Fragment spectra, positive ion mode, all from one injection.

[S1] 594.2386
594.2354:7[C26H44NO10S2+ (precursor)] 576.2245:7 549.3373:7 496.2734:30[C26H42NO6S+ (loss of H2O4S)] 478.2617:52 466.2621:18[C25H40NO5S+] 460.2507:50 451.2155:8[C24H35O6S+] 448.2501:23[C25H38NO4S+] 371.2579:13[C24H35O3+] 353.2469:42[C24H33O2+] 335.2361:80[C24H31O+] 323.2359:10[C23H31O+] 317.2249:22[C24H29+] 253.1578:11[C18H21O+] 227.1430:8[C16H19O+] 208.0639:9[C7H14NO4S+] 177.1121:10[C8H17O4+] 134.0891:8 133.0858:29[C6H13O3+] 126.0218:100[C2H8NO3S+] 89.0595:37[C4H9O2+]
Result: Ion C26H44NO10S2+, likely [M+H]+ of C26H43NO10S2; structure open. Class: Steroids and steroid derivatives. tR 593 s.

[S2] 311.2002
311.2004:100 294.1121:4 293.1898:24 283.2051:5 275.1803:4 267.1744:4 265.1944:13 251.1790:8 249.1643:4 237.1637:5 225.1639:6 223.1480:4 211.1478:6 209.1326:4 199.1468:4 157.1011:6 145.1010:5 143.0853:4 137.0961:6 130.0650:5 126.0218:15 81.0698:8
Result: Precursor loses H2O to 293.1898, CO to 283.2051, CH2O2 to 265.1944, C2H4O2 to 251.1790. Small ions: 157.1011 C12H13+, 145.1010 C11H13+, 143.0853 C11H11+, 137.0961 C9H13O+, 81.0698 C6H9+. tR 587 s.

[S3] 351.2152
351.2196:48[C20H31O5+ (precursor)] 333.2034:48 315.1952:42[C20H27O3+ (loss of 2 H2O)] 297.1843:21[C20H25O2+ (loss of 3 H2O)] 253.1946:100[C19H25+ (loss of CH6O5)] 203.1433:27[C14H19O+] 163.1110:19[C11H15O+] 159.1169:25[C12H15+] 157.1009:34[C12H13+] 151.1117:28[C10H15O+] 147.1168:22[C11H15+] 145.1012:23[C11H13+] 133.1012:30[C10H13+] 131.0851:19[C10H11+] 121.1013:26[C9H13+] 113.0596:31[C6H9O2+] 109.1012:24[C8H13+] 107.0855:24[C8H11+] 99.0802:19[C6H11O+] 95.0491:23[C6H7O+] 93.0697:21[C7H9+] 81.0697:29[C6H9+]
Result: Ion C20H31O5+, likely [M+H]+ of C20H30O5; structure open. tR 593 s.

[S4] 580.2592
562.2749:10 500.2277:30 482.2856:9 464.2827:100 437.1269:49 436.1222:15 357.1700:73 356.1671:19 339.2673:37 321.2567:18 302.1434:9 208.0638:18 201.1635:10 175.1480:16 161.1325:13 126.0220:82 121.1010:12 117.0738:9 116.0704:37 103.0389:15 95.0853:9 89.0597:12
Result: Small ions: 161.1325 C12H17+, 121.1010 C9H13+, 116.0704 C5H10NO2+, 103.0389 C4H7O3+, 95.0853 C7H11+, 89.0597 C4H9O2+. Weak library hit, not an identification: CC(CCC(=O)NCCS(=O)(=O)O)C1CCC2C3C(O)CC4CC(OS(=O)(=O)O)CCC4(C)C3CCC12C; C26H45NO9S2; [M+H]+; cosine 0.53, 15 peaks. tR 596 s.

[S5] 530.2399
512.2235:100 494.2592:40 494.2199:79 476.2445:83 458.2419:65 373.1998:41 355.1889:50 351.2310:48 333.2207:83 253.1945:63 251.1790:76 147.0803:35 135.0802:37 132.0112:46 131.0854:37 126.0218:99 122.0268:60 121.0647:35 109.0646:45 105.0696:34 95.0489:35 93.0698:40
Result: Precursor loses 2 H2O to 494.2199. Small ions: 135.0802 C9H11O+, 131.0854 C10H11+, 121.0647 C8H9O+, 109.0646 C7H9O+, 105.0696 C8H9+, 95.0489 C6H7O+, 93.0698 C7H9+. tR 579 s.

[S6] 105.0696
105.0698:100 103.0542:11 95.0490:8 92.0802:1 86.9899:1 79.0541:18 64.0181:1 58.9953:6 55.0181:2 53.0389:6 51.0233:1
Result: Composition C8H9+; not identified further. tR 588 s.

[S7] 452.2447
452.2450:100[C24H38NO5S+ (precursor)] 435.2195:78[C24H35O5S+ (loss of NH3)] 434.2466:12 331.2261:89[C21H31O3+] 313.2157:50[C21H29O2+] 303.1474:6 295.2050:75[C21H27O+] 277.1953:17[C21H25+] 275.1510:6 269.1917:5 267.2117:6 253.1953:9[C19H25+] 251.1803:9 225.1647:7 185.1333:5 171.1174:6[C13H15+] 159.1175:6[C12H15+] 155.0859:6[C12H11+] 145.1015:7[C11H13+] 130.0500:10[C5H8NO3+] 122.0269:92[C3H8NO2S+] 88.0395:8[C3H6NO2+]
Result: Ion C24H38NO5S+, likely [M+H]+ of C24H37NO5S; structure open. tR 585 s.
Ranked candidates for C24H37NO5S [M+H]+: CC12CCC(O)CC1=CCC1C2CCC2(C)C1CC(SCC(N)C(=O)O)C2C(=O)CO (in silico), p=10%; something else, p=90%

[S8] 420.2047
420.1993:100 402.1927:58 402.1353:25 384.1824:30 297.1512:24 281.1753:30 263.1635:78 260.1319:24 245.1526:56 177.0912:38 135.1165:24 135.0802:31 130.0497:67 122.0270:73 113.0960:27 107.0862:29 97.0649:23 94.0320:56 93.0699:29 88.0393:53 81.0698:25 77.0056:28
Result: Candidate ion formulas, none certain: C19H34NO7S+ (score 0.82, explains 92%). Top candidate: [M+H]+ of C19H33NO7S. Under C19H34NO7S+: fragment formulas: 402.1927 C19H32NO6S+, 384.1824 C19H30NO5S+, 297.1512 C16H25O3S+, 281.1753 C16H25O4+, 263.1635 C16H23O3+, 260.1319 C12H22NO3S+, 245.1526 C16H21O2+, 177.0912 C11H13O2+, 135.1165 C10H15+, 135.0802 C9H11O+, 130.0497 C5H8NO3+, 122.0270 C3H8NO2S+, 113.0960 C7H13O+, 107.0862 C8H11+, 97.0649 C6H9O+, 94.0320 C2H8NOS+, 93.0699 C7H9+, 88.0393 C3H6NO2+, 81.0698 C6H9+, 77.0056 C2H5OS+. tR 598 s.

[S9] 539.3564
503.3328:71 485.3232:84 485.2483:56 467.3166:69[C30H43O4+ (loss of H8O4)] 181.1220:63[C11H17O2+] 167.1063:56[C10H15O2+] 163.1112:62[C11H15O+] 159.1167:56[C12H15+] 155.1068:68[C9H15O2+] 149.0960:54[C10H13O+] 148.0039:65 145.1011:60[C11H13+] 137.0956:100[C9H13O+] 133.1009:75[C10H13+] 127.1114:81[C8H15O+] 125.0960:70[C8H13O+] 123.0803:63[C8H11O+] 121.1007:83[C9H13+] 119.0855:72[C9H11+] 95.0855:59[C7H11+] 95.0488:69[C6H7O+] 81.0698:52[C6H9+]
Result: Tentative composition C30H51O8+. This ion alone may not settle the call. tR 599 s.

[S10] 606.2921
606.2914:100[C28H48NO11S+ (precursor)] 588.2839:88[C28H46NO10S+ (loss of H2O)] 570.2720:81[C28H44NO9S+ (loss of 2 H2O)] 552.2615:52[C28H42NO8S+ (loss of 3 H2O)] 534.2488:21[C25H42O10S+•] 431.2419:27[C25H35O6+] 320.1178:34[C9H22NO11+] 306.0995:22[C12H20NO6S+] 213.1247:23 199.0960:30[C10H15O4+] 163.0749:27[C10H11O2+] 161.0960:23[C11H13O+] 147.0803:27[C10H11O+] 145.1012:23[C11H13+] 133.1008:22[C10H13+] 131.0853:29[C10H11+] 122.0268:49[C3H8NO2S+] 121.0645:23[C8H9O+] 119.0858:32[C9H11+] 93.0698:30[C7H9+] 81.0698:24[C6H9+] 79.0541:25[C6H7+]
Result: Ion C28H48NO11S+, likely [M+H]+ of C28H47NO11S; structure open. tR 589 s.

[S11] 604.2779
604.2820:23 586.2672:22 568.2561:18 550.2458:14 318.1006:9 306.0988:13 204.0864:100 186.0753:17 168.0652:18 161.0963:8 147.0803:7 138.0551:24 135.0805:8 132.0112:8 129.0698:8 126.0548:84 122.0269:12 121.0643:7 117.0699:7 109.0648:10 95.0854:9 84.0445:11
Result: Precursor loses H2O to 586.2672, 2 H2O to 568.2561, 3 H2O to 550.2458. Small ions: 168.0652 C8H10NO3+, 138.0551 C7H8NO2+, 135.0805 C9H11O+, 129.0698 C10H9+, 126.0548 C6H8NO2+, 121.0643 C8H9O+, 117.0699 C9H9+, 109.0648 C7H9O+, 95.0854 C7H11+, 84.0445 C4H6NO+. Candidate ion formulas, none certain: C28H46NO11S+ (score 0.29, explains 95%). tR 594 s.

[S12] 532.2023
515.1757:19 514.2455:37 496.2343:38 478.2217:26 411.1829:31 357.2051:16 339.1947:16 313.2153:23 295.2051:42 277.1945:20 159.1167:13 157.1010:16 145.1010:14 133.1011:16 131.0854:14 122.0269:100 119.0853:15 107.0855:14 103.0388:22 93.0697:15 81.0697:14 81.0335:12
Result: Precursor loses NH3 to 515.1757. Small ions: 159.1167 C12H15+, 157.1010 C12H13+, 145.1010 C11H13+, 133.1011 C10H13+, 131.0854 C10H11+, 119.0853 C9H11+, 107.0855 C8H11+, 103.0388 C4H7O3+, 93.0697 C7H9+, 81.0697 C6H9+, 81.0335 C5H5O+. tR 586 s.

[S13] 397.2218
397.2222:34[C21H33O7+ (precursor)] 379.2112:100[C21H31O6+ (loss of H2O)] 361.2001:39[C21H29O5+ (loss of 2 H2O)] 343.1895:40[C21H27O4+ (loss of 3 H2O)] 325.1802:21[C21H25O3+ (loss of H8O4)] 317.2105:24[C20H29O3+ (loss of CH4O4)] 313.1787:11[C20H25O3+ (loss of CH8O4)] 301.1784:43[C19H25O3+ (loss of C2H8O4)] 299.2324:13 299.1995:12[C20H27O2+ (loss of CH6O5)] 299.1630:8[C19H23O3+ (loss of C2H10O4)] 295.1687:16[C20H23O2+] 283.1683:27[C19H23O2+] 265.1579:10[C19H21O+] 263.1789:12[C20H23+] 255.1731:8[C18H23O+] 173.0957:10[C12H13O+] 161.0960:15[C11H13O+] 145.1009:9[C11H13+] 121.0646:9[C8H9O+] 116.0705:13 84.0808:9
Result: Tentative composition C21H33O7+. tR 576 s.

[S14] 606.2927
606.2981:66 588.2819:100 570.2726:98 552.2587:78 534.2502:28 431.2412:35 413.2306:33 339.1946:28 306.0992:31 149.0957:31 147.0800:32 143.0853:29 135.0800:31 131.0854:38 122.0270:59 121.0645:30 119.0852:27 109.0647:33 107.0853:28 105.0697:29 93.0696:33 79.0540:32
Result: Precursor loses H2O to 588.2819, 2 H2O to 570.2726. Small ions: 149.0957 C10H13O+, 143.0853 C11H11+, 135.0800 C9H11O+, 131.0854 C10H11+, 121.0645 C8H9O+, 119.0852 C9H11+, 109.0647 C7H9O+, 107.0853 C8H11+, 105.0697 C8H9+, 93.0696 C7H9+, 79.0540 C6H7+. Candidate ion formulas, none certain: C28H48NO11S+ (score 0.17, explains 96%); C35H41N3NaO5+ (score 0.10, explains 94%). tR 578 s.

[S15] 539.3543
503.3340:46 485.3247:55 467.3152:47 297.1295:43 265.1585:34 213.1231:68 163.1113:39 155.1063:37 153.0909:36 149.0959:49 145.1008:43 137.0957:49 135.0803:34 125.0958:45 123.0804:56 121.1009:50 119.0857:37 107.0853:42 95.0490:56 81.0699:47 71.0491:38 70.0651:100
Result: Precursor loses 2 H2O to 503.3340. Small ions: 163.1113 C11H15O+, 155.1063 C9H15O2+, 149.0959 C10H13O+, 145.1008 C11H13+, 137.0957 C9H13O+, 135.0803 C9H11O+, 125.0958 C8H13O+, 123.0804 C8H11O+, 121.1009 C9H13+, 119.0857 C9H11+, 107.0853 C8H11+, 95.0490 C6H7O+, 81.0699 C6H9+, 71.0491 C4H7O+, 70.0651 C4H8N+. Commonly read as 70.0651 (proline immonium), though other structures fit. tR 581 s.

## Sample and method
Source: Homo sapiens
Sample metadata: method: LC-MS/MS positive, data-dependent MS2 setting IE2; material: meconium
Title: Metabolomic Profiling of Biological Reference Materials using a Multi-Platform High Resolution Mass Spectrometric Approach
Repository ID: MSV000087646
